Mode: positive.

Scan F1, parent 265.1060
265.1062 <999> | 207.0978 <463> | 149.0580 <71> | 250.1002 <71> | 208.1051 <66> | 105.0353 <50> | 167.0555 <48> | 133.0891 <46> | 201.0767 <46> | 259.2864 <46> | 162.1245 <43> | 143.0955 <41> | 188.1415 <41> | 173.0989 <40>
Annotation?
Ion formula probably C14H17O5+. This scan alone may not settle the call. RT = 2.5 min

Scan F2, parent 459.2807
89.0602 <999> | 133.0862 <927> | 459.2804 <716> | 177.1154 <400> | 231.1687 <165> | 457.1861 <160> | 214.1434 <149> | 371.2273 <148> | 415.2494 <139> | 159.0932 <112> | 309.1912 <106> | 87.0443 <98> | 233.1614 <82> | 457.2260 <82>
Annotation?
[M+H]+ of C20H42O11, probably decaethylene glycol, OCCOCCOCCOCCOCCOCCOCCOCCOCCOCCO. RT = 2.6 min.
Peak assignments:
  459.2804 C20H43O11+ (precursor)
  371.2273 C16H35O9+ (piece *OCCOCCOCCOCCOCCOCCOCCOCCO)
  309.1912 C14H29O7+ (piece *CCOCCOCCOCCOCCOCCOCCO)
  133.0862 C6H13O3+ (piece *CCOCCOCCO)
  89.0602 C4H9O2+ (piece *CCOCCO)
  87.0443 C4H7O2+
Ranked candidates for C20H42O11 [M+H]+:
  decaethylene glycol, OCCOCCOCCOCCOCCOCCOCCOCCOCCOCCO: 82%
  other: 18%

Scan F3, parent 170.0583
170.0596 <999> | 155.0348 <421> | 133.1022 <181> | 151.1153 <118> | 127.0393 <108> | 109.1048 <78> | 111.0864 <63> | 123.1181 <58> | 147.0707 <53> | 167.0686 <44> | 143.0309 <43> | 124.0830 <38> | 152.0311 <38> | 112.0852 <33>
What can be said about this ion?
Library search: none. No confident formula. RT = 2.5 min

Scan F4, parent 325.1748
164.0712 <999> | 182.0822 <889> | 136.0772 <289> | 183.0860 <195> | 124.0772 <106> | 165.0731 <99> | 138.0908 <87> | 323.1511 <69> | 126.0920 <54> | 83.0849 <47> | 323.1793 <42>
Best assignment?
Ion formula probably C16H25N2O5+. This scan alone may not settle the call. RT = 2.6 min.
Peak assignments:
  182.0822 C9H12NO3+
  164.0712 C9H10NO2+
  136.0772 C8H10NO+
  126.0920 C7H12NO+
  124.0772 C7H10NO+
  83.0849 C6H11+

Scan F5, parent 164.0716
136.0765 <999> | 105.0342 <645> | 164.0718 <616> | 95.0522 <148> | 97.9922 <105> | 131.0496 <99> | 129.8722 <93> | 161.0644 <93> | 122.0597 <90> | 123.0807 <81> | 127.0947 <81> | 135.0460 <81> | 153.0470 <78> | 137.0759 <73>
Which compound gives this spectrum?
Likely formula C9H9NO2 ([M+H]+, ion C9H10NO2+). RT = 2.6 min.
Peak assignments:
  164.0718 C9H10NO2+ (precursor)
  136.0765 C8H10NO+ (loss of CO)
  122.0597 C7H8NO+ (loss of C2H2O)
  105.0342 C7H5O+ (loss of C2H5NO)

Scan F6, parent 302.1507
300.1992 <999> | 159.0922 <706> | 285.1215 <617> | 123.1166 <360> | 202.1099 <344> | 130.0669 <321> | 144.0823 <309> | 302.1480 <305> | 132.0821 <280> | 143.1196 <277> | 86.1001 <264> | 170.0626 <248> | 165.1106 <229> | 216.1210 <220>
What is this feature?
Composition C16H20N3O3+; not identified further. RT = 2.3 min

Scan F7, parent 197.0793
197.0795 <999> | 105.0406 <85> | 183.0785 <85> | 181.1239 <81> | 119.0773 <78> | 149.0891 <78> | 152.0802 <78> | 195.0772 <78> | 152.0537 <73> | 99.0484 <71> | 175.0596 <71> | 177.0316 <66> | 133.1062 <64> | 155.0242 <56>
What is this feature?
Ion formula probably C8H14NaO4+. This scan alone may not settle the call. RT = 2.5 min

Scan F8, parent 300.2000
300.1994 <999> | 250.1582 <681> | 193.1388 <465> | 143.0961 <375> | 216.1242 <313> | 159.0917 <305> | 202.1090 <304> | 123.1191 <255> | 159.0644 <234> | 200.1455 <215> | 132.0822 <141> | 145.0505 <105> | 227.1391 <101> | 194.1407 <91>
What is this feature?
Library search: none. No confident formula. RT = 2.3 min

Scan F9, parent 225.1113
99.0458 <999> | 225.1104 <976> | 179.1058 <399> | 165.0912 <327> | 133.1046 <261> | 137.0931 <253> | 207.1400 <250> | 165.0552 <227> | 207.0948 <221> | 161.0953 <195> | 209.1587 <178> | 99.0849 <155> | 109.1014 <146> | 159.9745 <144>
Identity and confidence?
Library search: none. No confident formula. Neutral losses: CH2O2 to 179.1058, C2H4O2 to 165.0912, CH2O2 + H2O to 161.0953. Fragments with one fitting formula: 109.1014 C8H13+. RT = 2.5 min

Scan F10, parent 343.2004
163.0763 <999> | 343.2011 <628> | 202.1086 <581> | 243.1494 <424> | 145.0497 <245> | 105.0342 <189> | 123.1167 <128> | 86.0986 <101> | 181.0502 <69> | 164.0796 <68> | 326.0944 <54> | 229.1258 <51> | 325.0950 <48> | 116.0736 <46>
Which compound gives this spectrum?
Likely formula C20H26N2O3 ([M+H]+, ion C20H27N2O3+). This scan alone may not settle the call. RT = 2.4 min.
Peak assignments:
  343.2011 C20H27N2O3+ (precursor)
  243.1494 C15H19N2O+
  163.0763 C10H11O2+
  123.1167 C9H15+
  105.0342 C7H5O+

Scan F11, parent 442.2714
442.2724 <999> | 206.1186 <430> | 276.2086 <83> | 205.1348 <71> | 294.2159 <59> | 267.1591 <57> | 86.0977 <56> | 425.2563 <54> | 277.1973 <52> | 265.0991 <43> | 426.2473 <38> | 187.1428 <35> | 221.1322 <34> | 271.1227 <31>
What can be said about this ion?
Likely formula C25H35N3O4 ([M+H]+, ion C25H36N3O4+). This scan alone may not settle the call. RT = 2.5 min.
Peak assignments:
  442.2724 C25H36N3O4+ (precursor)
  277.1973 C21H25+
  276.2086 C16H26N3O+
  221.1322 C17H17+
  206.1186 C12H16NO2+
  205.1348 C12H17N2O+
  86.0977 C5H12N+
Ranked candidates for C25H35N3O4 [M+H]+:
  O=C(CCc1ccccc1O)NCCCCNCCCNC(=O)CCc1ccccc1O (in silico): 11%
  other: 89%

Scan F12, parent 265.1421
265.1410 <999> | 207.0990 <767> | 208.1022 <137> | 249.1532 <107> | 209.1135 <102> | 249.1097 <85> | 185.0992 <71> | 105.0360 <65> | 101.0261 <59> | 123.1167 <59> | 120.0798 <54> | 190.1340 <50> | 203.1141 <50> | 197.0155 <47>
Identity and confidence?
Likely formula C13H22O4 ([M+Na]+, ion C13H22NaO4+). RT = 2.5 min.
Peak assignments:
  265.1410 C13H22NaO4+ (precursor)
  249.1097 C12H18NaO4+ (loss of CH4)
  207.0990 C10H16NaO3+ (loss of C3H6O)
  123.1167 C9H15+

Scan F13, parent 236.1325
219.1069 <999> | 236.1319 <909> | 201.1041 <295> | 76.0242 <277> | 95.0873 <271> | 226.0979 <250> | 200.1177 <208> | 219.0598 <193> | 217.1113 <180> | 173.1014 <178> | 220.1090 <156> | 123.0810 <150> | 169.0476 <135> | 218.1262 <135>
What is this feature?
Ion formula probably C10H22NO3S+. This scan alone may not settle the call. RT = 2.4 min

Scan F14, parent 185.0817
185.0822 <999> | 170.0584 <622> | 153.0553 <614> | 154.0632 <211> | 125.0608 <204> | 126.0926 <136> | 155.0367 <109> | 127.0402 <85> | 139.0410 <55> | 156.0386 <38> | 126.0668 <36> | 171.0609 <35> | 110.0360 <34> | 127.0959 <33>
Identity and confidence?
Likely 3,4,5-Trimethoxyphenol, COc1cc(O)cc(OC)c1OC or a close isomer (C9H12O4, [M+H]+). RT = 2.5 min.
Peak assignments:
  185.0822 C9H13O4+ (precursor)
  170.0584 C8H10O4+•
  154.0632 C8H10O3+•
  153.0553 C8H9O3+ (loss of CH4O)
  127.0402 C6H7O3+ (loss of C3H6O)
  125.0608 C7H9O2+ (loss of C2H4O2)
Ranked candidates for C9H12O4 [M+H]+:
  3,4,5-Trimethoxyphenol, COc1cc(O)cc(OC)c1OC: 50%
  2,3,5-trimethoxyphenol, COc1cc(O)c(OC)c(OC)c1: 6%
  2,4,5-trimethoxyphenol, COc1cc(OC)c(OC)cc1O: 6%
  2,4,6-Trimethoxyphenol, COc1cc(OC)c(O)c(OC)c1: 5%
  other: 33%

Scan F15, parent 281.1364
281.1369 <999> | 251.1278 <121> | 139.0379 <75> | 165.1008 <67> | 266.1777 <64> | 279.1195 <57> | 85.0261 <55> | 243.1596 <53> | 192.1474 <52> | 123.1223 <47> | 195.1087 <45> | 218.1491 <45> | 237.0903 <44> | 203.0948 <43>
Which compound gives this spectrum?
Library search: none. No confident formula. Neutral losses: CH2O to 251.1278. RT = 2.6 min

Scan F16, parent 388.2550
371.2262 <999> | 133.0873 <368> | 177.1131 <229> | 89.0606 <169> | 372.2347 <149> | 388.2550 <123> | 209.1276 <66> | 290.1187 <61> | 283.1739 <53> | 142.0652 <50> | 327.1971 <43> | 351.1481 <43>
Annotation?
Ion formula probably C16H38NO9+. This scan alone may not settle the call. RT = 2.3 min

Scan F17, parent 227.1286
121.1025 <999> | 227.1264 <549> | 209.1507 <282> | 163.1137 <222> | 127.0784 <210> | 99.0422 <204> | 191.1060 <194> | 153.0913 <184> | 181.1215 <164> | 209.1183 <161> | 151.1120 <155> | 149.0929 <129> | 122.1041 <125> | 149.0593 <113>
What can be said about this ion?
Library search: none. Tentative formulas, best first: C12H19O4+ (score 0.80, explains 36%). The first would be C12H18O4 as [M+H]+. Under C12H19O4+: assigned ions: 209.1183 C12H17O3+, 163.1137 C11H15O+, 153.0913 C9H13O2+, 151.1120 C10H15O+, 121.1025 C9H13+. Neutral losses: H2O to 209.1183, CH2O2 + H2O to 163.1137. RT = 2.5 min

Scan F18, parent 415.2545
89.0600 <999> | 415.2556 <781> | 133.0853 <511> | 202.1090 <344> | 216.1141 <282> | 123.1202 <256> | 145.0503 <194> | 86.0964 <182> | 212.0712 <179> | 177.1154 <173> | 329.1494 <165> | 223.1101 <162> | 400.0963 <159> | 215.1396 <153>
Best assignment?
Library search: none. No confident formula. Fragments with one fitting formula: 89.0600 C4H9O2+, 86.0964 C5H12N+. Commonly read as 89.0600 (polyethylene glycol unit), 86.0964 (leucine or isoleucine immonium), though other structures fit. RT = 2.5 min

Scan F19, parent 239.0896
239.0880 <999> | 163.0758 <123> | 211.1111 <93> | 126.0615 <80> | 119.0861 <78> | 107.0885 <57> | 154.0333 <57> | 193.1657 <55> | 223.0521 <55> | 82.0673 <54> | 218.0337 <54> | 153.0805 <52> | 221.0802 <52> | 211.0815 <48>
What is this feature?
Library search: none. No confident formula. Neutral losses: H2O to 221.0802. RT = 2.6 min

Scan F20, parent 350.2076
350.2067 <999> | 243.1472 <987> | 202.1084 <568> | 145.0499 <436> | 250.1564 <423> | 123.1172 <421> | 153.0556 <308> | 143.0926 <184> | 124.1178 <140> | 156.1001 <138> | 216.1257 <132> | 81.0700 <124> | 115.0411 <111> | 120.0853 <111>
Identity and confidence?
Ion formula probably C18H28N3O4+. This spectrum alone may not be enough to confirm it. RT = 2.6 min.
Peak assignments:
  350.2067 C18H28N3O4+ (precursor)
  250.1564 C13H20N3O2+
  216.1257 C10H18NO4+
  202.1084 C9H16NO4+
  153.0556 C8H9O3+
  145.0499 C6H9O4+
  123.1172 C9H15+
  115.0411 C8H5N+•
  81.0700 C6H9+

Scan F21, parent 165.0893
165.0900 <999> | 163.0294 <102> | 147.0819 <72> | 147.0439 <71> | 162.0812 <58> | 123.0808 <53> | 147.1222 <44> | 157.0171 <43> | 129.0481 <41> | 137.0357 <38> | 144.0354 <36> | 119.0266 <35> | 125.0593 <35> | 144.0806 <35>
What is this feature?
Ion formula probably C8H14NaO2+. This scan alone may not settle the call. RT = 2.4 min

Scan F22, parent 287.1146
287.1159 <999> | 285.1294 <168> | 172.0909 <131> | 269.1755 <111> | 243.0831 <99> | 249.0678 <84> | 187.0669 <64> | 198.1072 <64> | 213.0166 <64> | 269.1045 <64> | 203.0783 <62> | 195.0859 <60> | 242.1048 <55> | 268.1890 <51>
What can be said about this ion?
Ion formula probably C14H15N4O3+. RT = 2.5 min

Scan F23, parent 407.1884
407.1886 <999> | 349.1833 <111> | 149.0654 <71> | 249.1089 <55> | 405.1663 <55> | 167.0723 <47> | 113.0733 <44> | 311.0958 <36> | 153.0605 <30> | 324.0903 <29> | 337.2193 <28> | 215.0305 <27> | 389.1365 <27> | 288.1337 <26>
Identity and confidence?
Ion formula probably C16H32NaO10+. This scan alone may not settle the call. RT = 2.3 min

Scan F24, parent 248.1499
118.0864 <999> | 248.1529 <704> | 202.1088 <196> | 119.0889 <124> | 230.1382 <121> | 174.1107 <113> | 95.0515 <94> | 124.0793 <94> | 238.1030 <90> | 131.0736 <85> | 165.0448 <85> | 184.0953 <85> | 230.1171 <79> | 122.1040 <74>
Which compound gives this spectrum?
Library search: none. Tentative formulas, best first: C11H22NO5+ (score 0.67, explains 36%). The first would be C11H21NO5 as [M+H]+. Under C11H22NO5+: fragments: 230.1382 C11H20NO4+, 202.1088 C9H16NO4+, 118.0864 C5H12NO2+. Neutral losses: C2H6O to 202.1088. RT = 2.4 min

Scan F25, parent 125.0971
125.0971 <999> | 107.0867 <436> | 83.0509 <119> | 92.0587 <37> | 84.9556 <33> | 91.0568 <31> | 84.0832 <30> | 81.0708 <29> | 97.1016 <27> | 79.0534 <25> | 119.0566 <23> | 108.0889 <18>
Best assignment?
Likely formula C8H12O ([M+H]+, ion C8H13O+). This scan alone may not settle the call. RT = 2.4 min.
Peak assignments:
  125.0971 C8H13O+ (precursor)
  107.0867 C8H11+ (loss of H2O)
  97.1016 C7H13+ (loss of CO)
  81.0708 C6H9+ (loss of C2H4O)
Ranked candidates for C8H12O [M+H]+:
  3-propan-2-ylidenecyclopentan-1-one, CC(C)=C1CCC(=O)C1: 4%
  3,5-Dimethyl-2-cyclohexen-1-one, CC1=CC(=O)CC(C)C1: 4%
  2,4-dimethylcyclohex-2-en-1-one, CC1=CC(C)CCC1=O: 3%
  1-(5-methylcyclopenten-1-yl)ethanone, CC(=O)C1=CCCC1C: 3%
  2,3-Dimethyl-2-cyclohexen-1-one, CC1=C(C)C(=O)CCC1: 3%
  other: 83%

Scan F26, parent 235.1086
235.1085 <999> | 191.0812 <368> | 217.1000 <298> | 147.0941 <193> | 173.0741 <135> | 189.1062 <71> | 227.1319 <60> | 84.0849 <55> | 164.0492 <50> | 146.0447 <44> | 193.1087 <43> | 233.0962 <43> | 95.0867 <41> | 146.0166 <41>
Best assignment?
Likely formula C12H14N2O3 ([M+H]+, ion C12H15N2O3+). RT = 2.6 min

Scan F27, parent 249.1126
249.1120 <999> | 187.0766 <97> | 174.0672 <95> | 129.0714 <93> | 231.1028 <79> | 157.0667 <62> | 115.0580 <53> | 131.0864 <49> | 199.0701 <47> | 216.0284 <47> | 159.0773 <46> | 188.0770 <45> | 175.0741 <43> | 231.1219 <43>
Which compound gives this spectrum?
Composition C14H17O4+; not identified further. RT = 2.6 min

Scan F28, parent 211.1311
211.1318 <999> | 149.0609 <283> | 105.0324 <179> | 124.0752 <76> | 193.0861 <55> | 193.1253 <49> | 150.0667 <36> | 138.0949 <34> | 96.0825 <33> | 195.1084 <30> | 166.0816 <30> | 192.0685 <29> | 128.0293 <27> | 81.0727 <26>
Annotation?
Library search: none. No confident formula. RT = 2.4 min

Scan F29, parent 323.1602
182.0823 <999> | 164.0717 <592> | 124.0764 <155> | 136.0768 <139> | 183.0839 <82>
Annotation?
Ion formula probably C16H23N2O5+. RT = 2.6 min.
Peak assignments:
  182.0823 C9H12NO3+
  164.0717 C9H10NO2+
  136.0768 C8H10NO+
  124.0764 C7H10NO+

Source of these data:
Acquired on: maXis
Study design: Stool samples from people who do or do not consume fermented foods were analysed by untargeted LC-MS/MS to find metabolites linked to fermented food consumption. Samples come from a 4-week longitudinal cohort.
Sample: run type: blank
Data set: Danone fermentation study
Accession: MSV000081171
